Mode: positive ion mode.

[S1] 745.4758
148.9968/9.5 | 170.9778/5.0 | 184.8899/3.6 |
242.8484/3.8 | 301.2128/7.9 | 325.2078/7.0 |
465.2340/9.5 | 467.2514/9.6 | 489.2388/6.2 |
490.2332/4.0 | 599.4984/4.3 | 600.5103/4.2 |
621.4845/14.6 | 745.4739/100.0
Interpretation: Best ion formula, uncertain: C41H71NaO8P+. This scan alone may not settle the call. (p = 0.65). Eluted at 10.2 min.
Peak assignments: 745.4739 precursor; 621.4845 C39H66NaO4+; 599.4984 C37H68NaO4+; 489.2388 C25H39NaO6P+; 467.2514 C23H41NaO6P+; 301.2128 C18H30NaO2+; 148.9968 C2H7NaO4P+
Candidates for C41H71O8P [M+Na]+, with the chance of each: CCC=CCC=CCC=CCCCCCCCC(=O)OC(COC(=O)CCCCCCCC=CCC=CCCCCC)COP(=O)(O)OCC, p=23%; other, p=77%

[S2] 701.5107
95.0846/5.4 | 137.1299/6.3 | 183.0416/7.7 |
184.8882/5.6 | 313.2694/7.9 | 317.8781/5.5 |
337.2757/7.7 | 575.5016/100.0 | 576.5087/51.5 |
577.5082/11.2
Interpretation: [M+H]+ of C39H73O8P; a weak lead is 1-palmitoyl-2-linoleoyl-glycero-3-phosphoethanol, CCCCCC=CCC=CCCCCCCCC(=O)OC(COC(=O)CCCCCCCCCCCCCCC)COP(=O)(O)OCC or something close to it. (p = 0.54). Eluted at 10.4 min.
Peak assignments: 576.5087 C37H68O4+•; 575.5016 C37H67O4+; 183.0416 C5H12O5P+; 95.0846 C7H11+
Candidates for C39H73O8P [M+H]+, with the chance of each: 1-palmitoyl-2-linoleoyl-glycero-3-phosphoethanol, CCCCCC=CCC=CCCCCCCCC(=O)OC(COC(=O)CCCCCCCCCCCCCCC)COP(=O)(O)OCC, p=54%; CCCCCC=CCC=CCCCCCCCC(=O)OCC(COP(=O)(O)OCC)OC(=O)CCCCCCCCCCCCCCC, p=13%; CCCCCC=CCC=CCCCCCCCC(=O)OC(COC(=O)C(C)CCCCCCCCCCCCC)COP(=O)(O)OCC, p=3%; other, p=30%

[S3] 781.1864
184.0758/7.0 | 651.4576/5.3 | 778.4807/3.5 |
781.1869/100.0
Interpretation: Likely siloxane background ion. This scan alone may not settle the call. (p = 0.93). Eluted at 10.4 min.

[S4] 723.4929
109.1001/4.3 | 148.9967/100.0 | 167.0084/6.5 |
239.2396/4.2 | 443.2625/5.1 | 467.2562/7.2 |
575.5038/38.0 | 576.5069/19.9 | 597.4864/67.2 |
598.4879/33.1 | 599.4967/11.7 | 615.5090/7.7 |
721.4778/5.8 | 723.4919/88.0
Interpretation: [M+Na]+ of C39H73O8P; a weak lead is CCCCCC=CCC=CCCCCCCCC(=O)OCC(COP(=O)(O)OCC)OC(=O)CCCCCCCCCCCCCCC or something close to it. (p = 0.53). Eluted at 10.7 min.
Peak assignments: 723.4919 precursor; 575.5038 C37H67O4+; 167.0084 C2H9NaO5P+; 148.9967 C2H7NaO4P+; 109.1001 C8H13+
Candidates for C39H73O8P [M+Na]+, with the chance of each: 1-palmitoyl-2-linoleoyl-glycero-3-phosphoethanol, CCCCCC=CCC=CCCCCCCCC(=O)OC(COC(=O)CCCCCCCCCCCCCCC)COP(=O)(O)OCC, p=30%; CCCCCC=CCC=CCCCCCCCC(=O)OCC(COP(=O)(O)OCC)OC(=O)CCCCCCCCCCCCCCC, p=20%; CCCCCC=CCC=CCCCCCCCC(=O)OC(COC(=O)C(C)CCCCCCCCCCCCC)COP(=O)(O)OCC, p=4%; other, p=46%

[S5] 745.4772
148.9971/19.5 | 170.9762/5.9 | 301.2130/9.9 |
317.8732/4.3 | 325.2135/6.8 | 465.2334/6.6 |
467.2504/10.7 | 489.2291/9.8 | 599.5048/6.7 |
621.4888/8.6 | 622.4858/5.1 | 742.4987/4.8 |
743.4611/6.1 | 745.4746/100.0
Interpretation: Ion formula C41H71NaO8P+; adduct and structure open. This scan alone may not settle the call. Eluted at 10.7 min.

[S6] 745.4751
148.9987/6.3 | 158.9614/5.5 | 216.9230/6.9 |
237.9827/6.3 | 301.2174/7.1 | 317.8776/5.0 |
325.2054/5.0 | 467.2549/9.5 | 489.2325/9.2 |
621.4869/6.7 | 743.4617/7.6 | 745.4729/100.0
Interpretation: Best ion formula, uncertain: C41H71NaO8P+. This scan alone may not settle the call. Eluted at 11.3 min.

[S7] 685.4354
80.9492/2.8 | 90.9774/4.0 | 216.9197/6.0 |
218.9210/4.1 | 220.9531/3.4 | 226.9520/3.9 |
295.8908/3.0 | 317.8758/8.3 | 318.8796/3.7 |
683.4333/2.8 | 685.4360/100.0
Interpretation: Ion formula C42H63NaO4P+; adduct and structure open. Another ion of the same compound would help confirm this. Eluted at 11.7 min.

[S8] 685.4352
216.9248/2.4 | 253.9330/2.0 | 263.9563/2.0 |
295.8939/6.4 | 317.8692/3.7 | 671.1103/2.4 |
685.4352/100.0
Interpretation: Ion formula C42H63NaO4P+; adduct and structure open. Another ion of the same compound would help confirm this. Eluted at 11.7 min.

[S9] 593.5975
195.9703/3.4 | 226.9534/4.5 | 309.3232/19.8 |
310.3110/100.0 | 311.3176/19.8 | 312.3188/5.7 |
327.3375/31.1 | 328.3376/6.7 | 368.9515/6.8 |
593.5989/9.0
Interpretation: [M+H]+ of C38H76N2O2; probably CCCCCCCCCCCCCCCCCC(=O)NCCNC(=O)CCCCCCCCCCCCCCCCC or a near isomer. Class: Fatty Acyls. (p = 0.75). Eluted at 11.9 min.
Peak assignments: 593.5989 precursor; 327.3375 C20H43N2O+; 310.3110 C20H40NO+
Candidates for C38H76N2O2 [M+H]+, with the chance of each: CCCCCCCCCCCCCCCCCC(=O)NCCNC(=O)CCCCCCCCCCCCCCCCC, p=75%; other, p=25%

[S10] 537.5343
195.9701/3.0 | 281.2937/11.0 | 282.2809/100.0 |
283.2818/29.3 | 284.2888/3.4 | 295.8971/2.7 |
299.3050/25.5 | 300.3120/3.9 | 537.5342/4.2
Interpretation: Ion formula C34H69N2O2+; adduct and structure open. This scan alone may not settle the call. Eluted at 11.9 min.

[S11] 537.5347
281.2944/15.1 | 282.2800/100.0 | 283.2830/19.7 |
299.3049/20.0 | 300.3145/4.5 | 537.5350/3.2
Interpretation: [M+H]+ of C34H68N2O2; a weak lead is N-[2-(hexadecanoylamino)ethyl]hexadecanamide, CCCCCCCCCCCCCCCC(=O)NCCNC(=O)CCCCCCCCCCCCCCC or something close to it. (p = 0.68). Eluted at 11.9 min.
Peak assignments: 537.5350 precursor; 299.3049 C18H39N2O+; 282.2800 C18H36NO+; 281.2944 C18H37N2+
Candidates for C34H68N2O2 [M+H]+, with the chance of each: N-[2-(hexadecanoylamino)ethyl]hexadecanamide, CCCCCCCCCCCCCCCC(=O)NCCNC(=O)CCCCCCCCCCCCCCC, p=68%; other, p=32%

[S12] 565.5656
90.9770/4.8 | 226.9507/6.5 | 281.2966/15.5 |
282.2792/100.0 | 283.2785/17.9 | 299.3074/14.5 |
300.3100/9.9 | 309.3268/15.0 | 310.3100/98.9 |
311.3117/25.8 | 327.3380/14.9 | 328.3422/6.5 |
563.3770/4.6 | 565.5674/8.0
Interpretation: Best ion formula, uncertain: C36H73N2O2+. The call may need more than this one scan. (p = 0.83). Eluted at 13.1 min.
Peak assignments: 565.5674 precursor; 327.3380 C20H43N2O+; 310.3100 C20H40NO+; 309.3268 C20H41N2+; 282.2792 C18H36NO+
Candidates for C36H72N2O2 [M+H]+, with the chance of each: N-[2-(hexadecanoylamino)ethyl]octadecanamide, CCCCCCCCCCCCCCCCCC(=O)NCCNC(=O)CCCCCCCCCCCCCCC, p=11%; CCCCCCCCCCCCCCCC(=O)NCCN(CC)C(=O)CCCCCCCCCCCCCCC (in silico), p=5%; other, p=84%

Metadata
Source given for the study: food metagenome
Acquired on: maXis
Extract: ethanol
Method: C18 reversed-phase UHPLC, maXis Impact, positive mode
Time: Day 1
Material: tomato
Study: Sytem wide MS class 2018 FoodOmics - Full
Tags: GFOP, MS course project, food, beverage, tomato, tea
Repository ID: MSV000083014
